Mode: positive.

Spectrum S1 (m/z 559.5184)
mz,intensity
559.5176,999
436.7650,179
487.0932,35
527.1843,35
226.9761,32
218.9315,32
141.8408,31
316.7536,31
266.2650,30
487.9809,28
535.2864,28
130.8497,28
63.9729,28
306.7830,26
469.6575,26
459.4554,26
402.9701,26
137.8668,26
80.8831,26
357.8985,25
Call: Best ion formula, uncertain: C34H68N2NaO2+. Another ion of the same compound would help confirm this. RT = 7.9 min

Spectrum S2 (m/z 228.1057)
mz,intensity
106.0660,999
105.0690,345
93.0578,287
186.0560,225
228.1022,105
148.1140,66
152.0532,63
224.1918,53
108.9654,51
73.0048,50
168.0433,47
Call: Likely formula C11H17NO2S ([M+H]+, ion C11H18NO2S+). RT = 7.9 min.
Fragment ions: 152.0532 = C8H10NS+ (loss of C3H8O2); 106.0660 = C7H8N+; 105.0690 = C8H9+; 93.0578 = C6H7N+•

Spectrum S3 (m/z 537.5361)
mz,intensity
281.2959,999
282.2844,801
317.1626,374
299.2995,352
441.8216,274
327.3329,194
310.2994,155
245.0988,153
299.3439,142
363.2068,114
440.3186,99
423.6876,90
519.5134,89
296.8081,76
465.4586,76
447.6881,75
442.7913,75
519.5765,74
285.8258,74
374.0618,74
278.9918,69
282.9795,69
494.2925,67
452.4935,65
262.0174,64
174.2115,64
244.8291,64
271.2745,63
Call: Best ion formula, uncertain: C34H69N2O2+. Some main peaks are unassigned, so the spectrum may be mixed. RT = 8.0 min

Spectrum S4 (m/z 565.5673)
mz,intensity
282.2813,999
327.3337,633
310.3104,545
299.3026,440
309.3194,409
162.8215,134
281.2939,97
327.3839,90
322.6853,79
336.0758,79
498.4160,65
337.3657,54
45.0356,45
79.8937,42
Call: Best ion formula, uncertain: C36H73N2O2+. A better scan would help confirm this. RT = 8.0 min

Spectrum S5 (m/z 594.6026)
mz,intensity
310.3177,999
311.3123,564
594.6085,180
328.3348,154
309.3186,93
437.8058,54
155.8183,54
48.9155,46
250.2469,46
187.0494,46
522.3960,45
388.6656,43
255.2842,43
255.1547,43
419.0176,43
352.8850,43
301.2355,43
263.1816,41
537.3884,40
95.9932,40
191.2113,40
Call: Best ion formula, uncertain: C38H77N2O2+. The selected precursor is its M+1 isotope peak. RT = 7.9 min

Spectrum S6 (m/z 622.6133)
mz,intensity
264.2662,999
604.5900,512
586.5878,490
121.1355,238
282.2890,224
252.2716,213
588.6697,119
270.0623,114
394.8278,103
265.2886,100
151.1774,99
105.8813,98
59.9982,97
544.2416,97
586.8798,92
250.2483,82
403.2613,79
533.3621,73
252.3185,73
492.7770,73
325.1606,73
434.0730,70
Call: Best ion formula, uncertain: C40H80NO3+. RT = 7.9 min

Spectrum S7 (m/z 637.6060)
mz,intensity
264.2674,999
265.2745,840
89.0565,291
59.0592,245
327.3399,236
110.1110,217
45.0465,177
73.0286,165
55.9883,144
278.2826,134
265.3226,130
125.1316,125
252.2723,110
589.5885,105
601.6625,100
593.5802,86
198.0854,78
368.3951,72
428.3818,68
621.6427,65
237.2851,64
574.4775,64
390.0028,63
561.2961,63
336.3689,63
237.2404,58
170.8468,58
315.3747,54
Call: By mass alone: 125.1316 C9H17+, 73.0286 C3H5O2+. RT = 8.0 min

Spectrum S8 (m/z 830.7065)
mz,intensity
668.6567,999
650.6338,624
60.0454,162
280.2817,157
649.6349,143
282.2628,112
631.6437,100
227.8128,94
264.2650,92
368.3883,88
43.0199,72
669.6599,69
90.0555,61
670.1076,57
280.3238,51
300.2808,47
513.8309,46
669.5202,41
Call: Likely the lipid HexCer 42:0;O3 (C48H95NO9, [M+H]+). RT = 7.5 min.
Fragment ions: 668.6567 = C42H86NO4+; 650.6338 = C46H82O+•; 368.3883 = C24H50NO+; 90.0555 = C3H8NO2+; 60.0454 = C2H6NO+

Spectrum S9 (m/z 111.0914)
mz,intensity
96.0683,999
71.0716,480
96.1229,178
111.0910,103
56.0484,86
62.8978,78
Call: Best ion formula, uncertain: C6H11N2+. RT = 7.5 min

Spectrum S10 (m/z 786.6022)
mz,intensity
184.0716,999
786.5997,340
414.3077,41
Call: Best ion formula, uncertain: C44H85NO8P+. RT = 7.8 min

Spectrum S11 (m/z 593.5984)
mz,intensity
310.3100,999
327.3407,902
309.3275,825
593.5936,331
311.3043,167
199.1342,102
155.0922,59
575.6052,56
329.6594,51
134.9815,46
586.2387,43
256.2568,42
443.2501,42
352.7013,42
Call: Tentatively CCCCCCCCCCCCCCCCCC(=O)NCCNC(=O)CCCCCCCCCCCCCCCCC or a related isomer (C38H76N2O2, [M+H]+). A better scan would help confirm this. RT = 7.6 min.
Fragment ions: 593.5936 = C38H77N2O2+ (precursor); 311.3043 = C19H39N2O+; 310.3100 = C20H40NO+; 309.3275 = C20H41N2+
Ranked candidates for C38H76N2O2 [M+H]+: CCCCCCCCCCCCCCCCCC(=O)NCCNC(=O)CCCCCCCCCCCCCCCCC, p=58%; other, p=42%

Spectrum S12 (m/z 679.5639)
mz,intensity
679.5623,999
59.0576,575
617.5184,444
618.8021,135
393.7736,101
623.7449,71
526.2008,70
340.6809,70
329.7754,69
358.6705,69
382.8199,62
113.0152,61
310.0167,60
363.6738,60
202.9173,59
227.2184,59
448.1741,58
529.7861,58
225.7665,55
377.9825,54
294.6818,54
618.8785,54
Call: Likely inorganic or metal-containing ion. RT = 8.0 min

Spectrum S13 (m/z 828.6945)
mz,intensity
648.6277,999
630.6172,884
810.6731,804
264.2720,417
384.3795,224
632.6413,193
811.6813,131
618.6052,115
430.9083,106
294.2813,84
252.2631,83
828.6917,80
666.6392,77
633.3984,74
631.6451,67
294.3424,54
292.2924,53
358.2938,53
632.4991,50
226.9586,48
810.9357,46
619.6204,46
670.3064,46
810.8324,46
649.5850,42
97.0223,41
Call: Best ion formula, uncertain: C48H94NO9+. This spectrum alone may not be enough to confirm it. RT = 7.6 min

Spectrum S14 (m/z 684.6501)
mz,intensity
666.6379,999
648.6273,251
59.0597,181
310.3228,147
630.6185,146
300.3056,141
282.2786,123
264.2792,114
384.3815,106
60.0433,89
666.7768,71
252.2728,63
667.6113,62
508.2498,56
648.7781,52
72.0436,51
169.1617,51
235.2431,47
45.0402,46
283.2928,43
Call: Likely formula C42H85NO5 ([M+H]+, ion C42H86NO5+). Class: Sphingolipids. RT = 7.8 min.
Fragment ions: 666.6379 = C42H84NO4+ (loss of H2O); 648.6273 = C42H82NO3+ (loss of 2 H2O); 630.6185 = C42H80NO2+ (loss of 3 H2O); 384.3815 = C24H50NO2+; 282.2786 = C18H36NO+; 235.2431 = C17H31+; 72.0436 = C3H6NO+

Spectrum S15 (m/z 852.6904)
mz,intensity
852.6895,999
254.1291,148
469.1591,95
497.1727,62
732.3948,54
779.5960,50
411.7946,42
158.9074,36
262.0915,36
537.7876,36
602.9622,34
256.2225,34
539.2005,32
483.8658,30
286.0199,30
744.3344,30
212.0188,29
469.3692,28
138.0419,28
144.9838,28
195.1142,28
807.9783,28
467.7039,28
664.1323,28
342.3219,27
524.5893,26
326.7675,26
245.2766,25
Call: Best ion formula, uncertain: C48H95NNaO9+. Another ion of the same compound would help confirm this. RT = 7.5 min

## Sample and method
Organism or sample type: Canis lupus familiaris
Study design: Primary metabolites were profiled in dog gastrointestinal tract contents from four sites: duodenum, ileum, colon and rectum. Samples came from six dogs euthanized for unrelated reasons.
Method: LC-QTOF CSH column, positive mode, MS/MS
Material: duodenum contents (pooled)
Data set: Metabolomics Workbench ST000328 - GNPS - Primary metabolites at different points along dog gastrointestinal tract (CSH chromatography)
Accession: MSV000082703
